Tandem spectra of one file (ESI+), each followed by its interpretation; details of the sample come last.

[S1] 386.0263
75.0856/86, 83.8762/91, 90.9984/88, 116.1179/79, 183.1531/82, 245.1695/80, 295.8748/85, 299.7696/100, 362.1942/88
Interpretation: Ion formula C10H14KN5O7P+; adduct and structure open. This ion alone may not settle the call. Some main peaks are unassigned, so the spectrum may be mixed. Retention 378 s. CE 35.

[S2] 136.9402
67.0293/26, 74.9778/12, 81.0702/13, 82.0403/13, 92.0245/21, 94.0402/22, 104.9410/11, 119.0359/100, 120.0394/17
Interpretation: No confident match or formula. Retention 378 s. CE 35.

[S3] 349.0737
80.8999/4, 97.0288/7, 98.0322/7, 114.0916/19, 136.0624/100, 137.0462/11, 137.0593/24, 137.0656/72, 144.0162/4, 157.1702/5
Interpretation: Ion C10H15N5O7P+, likely [M+H]+ of C10H14N5O7P; structure open. What was isolated is the M+1 isotope of that ion. Retention 378 s. CE 35.

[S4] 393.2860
57.0701/7 [C4H9+], 209.1290/4 [C11H17N2O2+], 302.1871/7, 376.2610/100 [C21H34N3O3+]
Interpretation: [M+NH4]+ of C21H33N3O3; a weak lead is CC(C)(C)C(=O)Nc1cc(NC(=O)C(C)(C)C)cc(NC(=O)C(C)(C)C)c1 or something close to it. Retention 378 s. CE 35.
Possible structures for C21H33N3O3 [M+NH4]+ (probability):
  CC(C)(C)C(=O)Nc1cc(NC(=O)C(C)(C)C)cc(NC(=O)C(C)(C)C)c1: 36%
  other: 64%

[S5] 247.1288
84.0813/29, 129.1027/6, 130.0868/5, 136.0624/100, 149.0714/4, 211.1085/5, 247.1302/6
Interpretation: Tentative composition C10H19N2O5+. A better scan would help confirm this. The spectrum may be mixed. Retention 379 s. CE 35.

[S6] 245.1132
70.0656/100 [C4H8N+], 74.0512/5, 86.0375/5, 114.0919/10 [C6H12NO+], 157.1837/5, 207.9291/5, 241.1965/6, 245.1140/14 [precursor]
Interpretation: Ion formula C10H17N2O5+; adduct and structure open. A better scan would help confirm this. Retention 379 s. CE 35.
Possible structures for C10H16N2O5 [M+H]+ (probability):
  Prolylglutamic acid, O=C(O)CCC(NC(=O)C1CCCN1)C(=O)O: 30%
  other: 70%

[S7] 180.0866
57.0337/34 [C3H5O+], 60.0447/51 [C2H6NO+], 73.0750/23, 76.0396/34 [C2H6NO2+], 88.0395/100 [C3H6NO2+], 129.9985/22, 134.0816/24 [C5H12NO3+], 138.9315/22, 180.0873/32 [precursor]
Interpretation: Likely Tricine, O=C(O)CNC(CO)(CO)CO (C6H13NO5, [M+H]+). Retention 379 s. CE 35.
Possible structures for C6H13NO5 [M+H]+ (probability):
  Tricine, O=C(O)CNC(CO)(CO)CO: 72%
  2-amino-3-(2,3-dihydroxypropoxy)propanoic acid, NC(COCC(O)CO)C(=O)O: 5%
  other: 23%

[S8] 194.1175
56.0497/24 [C3H6N+], 57.0338/15 [C3H5O+], 58.0655/27 [C3H8N+], 59.0494/18 [C3H7O+], 74.0603/18 [C3H8NO+], 90.0553/11 [C3H8NO2+], 102.0555/30 [C4H8NO2+], 104.0709/8 [C4H10NO2+], 107.0496/46 [C7H7O+], 135.0446/100 [C8H7O2+], 148.0975/32, 194.1183/90 [precursor]
Interpretation: Ion C11H16NO2+, likely [M]+ of C11H16NO2; structure open. The spectrum may be mixed. Retention 380 s. CE 35.
Possible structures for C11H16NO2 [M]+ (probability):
  (4-carboxyphenyl)methyl-trimethylazanium, C[N+](C)(C)Cc1ccc(C(=O)O)cc1: 41%
  other: 59%

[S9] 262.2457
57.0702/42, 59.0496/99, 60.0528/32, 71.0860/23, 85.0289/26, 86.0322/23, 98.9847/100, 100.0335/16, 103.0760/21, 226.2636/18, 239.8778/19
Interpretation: Ion formula C15H33O3+; adduct and structure open. What was isolated is the M+1 isotope of that ion. Retention 380 s. CE 35.

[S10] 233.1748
57.0339/100 [C3H5O+], 59.0495/44 [C3H7O+], 108.9333/9, 112.0229/10, 112.0508/26, 115.0757/12 [C6H11O2+], 122.0817/23, 187.9589/10
Interpretation: Tentative composition C12H25O4+. Retention 381 s. CE 35.

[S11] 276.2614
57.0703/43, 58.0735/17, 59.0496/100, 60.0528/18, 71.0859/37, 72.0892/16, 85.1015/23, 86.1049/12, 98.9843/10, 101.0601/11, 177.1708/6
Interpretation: Ion C16H35O3+, likely [M+H]+ of C16H34O3; structure open. What was isolated is the M+1 isotope of that ion. Retention 381 s. CE 35.

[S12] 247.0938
84.0811/7, 136.0624/100 [C5H6N5+], 247.0946/16 [precursor]
Interpretation: Tentative composition C10H11N6O2+. Retention 381 s. CE 35.
Possible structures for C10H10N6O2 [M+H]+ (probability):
  N#CC1OC(n2cnc3c(N)ncnc32)CC1O (in silico): 8%
  O=C1CCC(C(=O)Nc2ncnc3nc[nH]c23)N1 (in silico): 3%
  other: 89%

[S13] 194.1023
56.0498/37 [C3H6N+], 56.9794/6, 57.0338/26 [C3H5O+], 58.0654/26 [C3H8N+], 59.0494/22 [C3H7O+], 64.9796/6, 74.0603/24 [C3H8NO+], 81.0251/7, 82.0655/9 [C5H8N+], 90.0553/21 [C3H8NO2+], 102.0554/36 [C4H8NO2+], 104.0710/13 [C4H10NO2+], 107.0496/48, 110.0712/8, 128.0711/8 [C6H10NO2+], 135.0446/100, 148.0973/28 [C6H14NO3+], 156.8051/6, 165.1019/7, 176.0920/8 [C7H14NO4+], 194.1029/17 [precursor]
Interpretation: Ion formula C7H16NO5+; adduct and structure open. Class: Carboxylic acids and derivatives. Retention 382 s. CE 35.

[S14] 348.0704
97.0289/6 [C5H5O2+], 136.0624/100 [C5H6N5+ protonated adenine]
Interpretation: Likely adenosine 5'-monophosphate, Nc1ncnc2c1ncn2C1OC(COP(=O)(O)O)C(O)C1O (C10H14N5O7P, [M+H]+). Retention 382 s. CE 35.
Possible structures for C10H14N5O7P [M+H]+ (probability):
  adenosine 5'-monophosphate, Nc1ncnc2c1ncn2C1OC(COP(=O)(O)O)C(O)C1O: 82%
  other: 18%

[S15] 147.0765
56.0498/7 [C3H6N+], 84.0448/100 [C4H6NO+], 130.0504/44 [C5H8NO3+]
Interpretation: Likely Glutamine, NC(=O)CCC(N)C(=O)O (C5H10N2O3, [M+H]+). Class: Carboxylic acids and derivatives. Retention 383 s. CE 35.
Possible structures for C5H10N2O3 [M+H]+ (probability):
  Glutamine, NC(=O)CCC(N)C(=O)O: 75%
  [(1R)-1,4-diamino-4-oxobutyl] formate, NC(=O)CCC(N)OC=O: 4%
  4-amino-4-formamidobutanoic acid, NC(CCC(=O)O)NC=O: 3%
  other: 18%

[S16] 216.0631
62.0605/100 [C2H8NO+], 84.0811/38 [C5H10N+], 98.9847/59 [H4O4P+], 146.0922/11, 173.0219/11 [C3H10O6P+], 198.0522/15
Interpretation: Likely glycerol-3-phosphoethanolamine, NCCOP(=O)(O)OCC(O)CO (C5H14NO6P, [M+H]+). Class: Glycerophospholipids. Retention 383 s. CE 35.
Possible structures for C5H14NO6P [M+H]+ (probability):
  glycerol-3-phosphoethanolamine, NCCOP(=O)(O)OCC(O)CO: 85%
  other: 15%

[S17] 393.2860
57.0701/7 [C4H9+], 174.8964/6, 196.8787/13, 209.1291/5 [C11H17N2O2+], 275.1769/5 [C16H23N2O2+], 276.8453/4, 292.2027/4 [C16H26N3O2+], 302.1873/8, 376.2612/100 [C21H34N3O3+], 377.2639/4
Interpretation: Tentatively CC(C)(C)C(=O)Nc1cc(NC(=O)C(C)(C)C)cc(NC(=O)C(C)(C)C)c1 (C21H33N3O3, [M+NH4]+). Class: Benzene and substituted derivatives. A better scan would help confirm this. Retention 384 s. CE 35.
Possible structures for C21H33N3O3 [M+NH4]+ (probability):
  CC(C)(C)C(=O)Nc1cc(NC(=O)C(C)(C)C)cc(NC(=O)C(C)(C)C)c1: 56%
  other: 44%

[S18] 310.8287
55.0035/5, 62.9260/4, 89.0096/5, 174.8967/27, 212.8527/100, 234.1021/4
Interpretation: Reads as inorganic or metal-containing ion. Retention 385 s. CE 35.

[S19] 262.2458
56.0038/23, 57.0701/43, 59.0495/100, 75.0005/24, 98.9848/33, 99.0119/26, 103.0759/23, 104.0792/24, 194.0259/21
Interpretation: [M+H]+ of C15H32O3; a weak lead is 1-[2-(2-methoxyethoxy)ethoxy]decane, CCCCCCCCCCOCCOCCOC or something close to it. Class: Organooxygen compounds. What was isolated is the M+1 isotope of that ion. Retention 385 s. CE 35.

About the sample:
Source: Vibrio cholerae
Acquired on: Thermo Fusion Orbitrap
Strain: N16961 background
Material: bacterial cells
Method: hilic pos
Run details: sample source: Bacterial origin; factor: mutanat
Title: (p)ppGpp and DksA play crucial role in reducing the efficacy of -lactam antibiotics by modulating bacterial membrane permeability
